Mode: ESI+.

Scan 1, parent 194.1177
58.0656(141) [C3H8N+ (C8H8O2 lost)] 59.0496(24) [C3H7O+ (C8H9NO lost)] 60.0449(120) [C2H6NO+ (C9H10O lost)] 70.0655(24) [C4H8N+ (C7H8O2 lost)] 72.0810(23) [C4H10N+ (C7H6O2 lost)] 73.0287(53) [C3H5O2+ (C8H11N lost)] 87.0442(113) [C4H7O2+ (C7H9N lost)] 89.0598(241)
93.0700(126) [C7H9+ (C4H7NO2 lost)] 107.0857(76) [C8H11+ (C3H5NO2 lost)] 108.0809(42) [C7H10N+ (C4H6O2 lost)] 109.1013(29) [C8H13+ (C3H3NO2 lost)] 111.0918(25) 113.0822(29) 122.0965(76) [C8H12N+ (C3H4O2 lost)] 133.0861(69)
135.0441(438) [C8H7O2+ (C3H9N lost)] 135.0667(27) 135.1169(430) [C10H15+ (CHNO2 lost)] 136.0474(22) 136.0869(51) 136.1119(20) [C9H14N+ (C2H2O2 lost)] 136.1203(60) 148.1120(25) [C10H14N+ (CH2O2 lost)]
149.0823(27) 152.1435(109) 153.0773(20) 154.1088(28) 176.1071(25) [C11H14NO+ (H2O lost)] 178.1087(25) 179.0926(26) 194.1177(1000) [C11H16NO2+ precursor]
Identity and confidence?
The ion is C11H16NO2+. A better scan would help confirm this. RT = 8.1 min.
Ranked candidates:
3,4-Methylenedioxy-N-methylamphetamine (MDMA), CNC(C)Cc1ccc2c(c1)OCO2 as [M+H]+ 0.30
1,3-Benzodioxolylbutanamine, CCC(N)Cc1ccc2c(c1)OCO2 as [M+H]+ 0.04
(3-carboxyphenyl)methyl-trimethylazanium, C[N+](C)(C)Cc1cccc(C(=O)O)c1 as [M]+ 0.03
(4-carboxyphenyl)methyl-trimethylazanium, C[N+](C)(C)Cc1ccc(C(=O)O)cc1 as [M]+ 0.03
none of these 0.60

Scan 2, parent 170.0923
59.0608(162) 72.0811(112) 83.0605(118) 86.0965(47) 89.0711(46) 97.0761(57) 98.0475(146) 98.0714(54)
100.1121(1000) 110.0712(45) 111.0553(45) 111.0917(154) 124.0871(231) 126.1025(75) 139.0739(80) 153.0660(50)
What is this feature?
C7H12N3O2+; most likely C7H11N3O2 as [M+H]+. No structure assigned. RT = 8.1 min

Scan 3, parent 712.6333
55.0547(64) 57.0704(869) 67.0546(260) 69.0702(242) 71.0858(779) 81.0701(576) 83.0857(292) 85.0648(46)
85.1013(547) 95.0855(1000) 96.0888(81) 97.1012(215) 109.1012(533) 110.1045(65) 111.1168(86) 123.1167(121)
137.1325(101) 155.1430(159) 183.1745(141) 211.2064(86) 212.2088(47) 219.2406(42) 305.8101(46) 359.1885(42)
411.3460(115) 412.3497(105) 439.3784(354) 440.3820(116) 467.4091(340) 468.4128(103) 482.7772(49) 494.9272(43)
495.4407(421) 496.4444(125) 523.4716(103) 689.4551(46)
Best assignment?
Small ions: 155.1430 C10H19O+, 137.1325 C10H17+, 123.1167 C9H15+, 111.1168 C8H15+, 109.1012 C8H13+, 97.1012 C7H13+, 95.0855 C7H11+, 85.1013 C6H13+, 83.0857 C6H11+, 81.0701 C6H9+, 71.0858 C5H11+, 69.0702 C5H9+, 67.0546 C5H7+, 57.0704 C4H9+, 55.0547 C4H7+. RT = 8.1 min

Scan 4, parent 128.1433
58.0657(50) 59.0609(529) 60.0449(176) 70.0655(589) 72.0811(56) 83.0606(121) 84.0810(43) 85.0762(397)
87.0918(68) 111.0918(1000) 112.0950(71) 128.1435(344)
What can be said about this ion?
C8H18N+; most likely C8H17N as [M+H]+. No structure assigned. Much of the strong signal is not assigned to this ion. RT = 8.1 min

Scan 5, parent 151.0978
58.0657(619) [C3H8N+ (C4H3N3 lost)] 59.0735(1000) 69.0452(95) [C3H5N2+ (C4H6N2 lost)] 82.0653(76) [C5H8N+ (C2H3N3 lost)] 83.0606(135) [C4H7N2+ (C3H4N2 lost)] 89.0598(329) 91.8907(231) 91.8938(115)
94.0652(59) [C6H8N+ (CH3N3 lost)] 95.0606(55) [C5H7N2+ (C2H4N2 lost)] 106.0652(75) 107.0605(61) [C6H7N2+ (CH4N2 lost)] 108.0444(130) 108.0810(57) 109.0638(69) 109.0761(283) [C6H9N2+ (CH2N2 lost)]
110.0601(165) 110.0714(559) [C5H8N3+ (C2H3N lost)] 110.0837(76) 111.0666(221) [C4H7N4+ (C3H4 lost)] 111.0792(465) 111.0917(107) [C6H11N2+ (CN2 lost)] 112.0870(206) [C5H10N3+ (C2HN lost)] 124.0756(152)
124.0871(707) [C6H10N3+ (HCN lost)] 125.0709(211) 126.0549(70) 126.1028(53) 132.1019(65) 133.0759(53) 134.0602(334) 134.0713(259) [C7H8N3+ (NH3 lost)]
134.0970(56) 135.0553(145) 135.0668(65) [C6H7N4+ (CH4 lost)] 151.0981(735) [C7H11N4+ precursor]
Annotation?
Ion formula probably C7H11N4+. RT = 8.1 min

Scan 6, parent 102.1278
58.0656(41) [C3H8N+ (C3H8 lost)] 59.0609(131) 60.0449(10) 60.0641(8) 72.0811(20) [C4H10N+ (C2H6 lost)] 74.0967(137) [C4H12N+ (C2H4 lost)] 102.1278(1000) [C6H16N+ precursor]
Identity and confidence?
[M+H]+ of C6H15N, probably Triethylamine, CCN(CC)CC. Class: Organonitrogen compounds. RT = 8.2 min.
Ranked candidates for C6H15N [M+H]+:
Triethylamine, CCN(CC)CC 0.79
none of these 0.21

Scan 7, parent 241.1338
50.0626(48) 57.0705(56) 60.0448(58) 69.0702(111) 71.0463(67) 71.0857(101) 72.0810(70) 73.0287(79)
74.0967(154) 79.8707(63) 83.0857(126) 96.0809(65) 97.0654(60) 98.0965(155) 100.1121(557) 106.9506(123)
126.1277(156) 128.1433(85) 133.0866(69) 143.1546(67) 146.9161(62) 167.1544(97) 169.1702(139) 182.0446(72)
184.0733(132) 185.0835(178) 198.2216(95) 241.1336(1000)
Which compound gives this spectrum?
Ion formula probably C15H17N2O+. A better scan would help confirm this. RT = 8.1 min

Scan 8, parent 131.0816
59.0609(68) [C2H7N2+ (C3H4O2 lost)] 62.9294(104) 72.0811(208) [C4H10N+ (CHNO2 lost)] 73.0287(55) [C3H5O2+ (C2H6N2 lost)] 74.0967(41) 85.0762(1000) [C4H9N2+ (CH2O2 lost)] 86.0795(56) 86.0965(104)
88.0044(61) 88.0759(65) [C4H10NO+ (HNCO lost)] 90.0915(42) 121.9661(52)
Best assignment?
C5H11N2O2+; most likely C5H10N2O2 as [M+H]+. No structure assigned. RT = 8.1 min

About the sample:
Source: Homo sapiens
Mass spectrometer: Q Exactive
Study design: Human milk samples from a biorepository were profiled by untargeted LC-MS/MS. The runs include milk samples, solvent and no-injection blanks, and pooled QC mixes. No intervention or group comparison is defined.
Material: human milk
Keywords: Human milk, Breastmilk
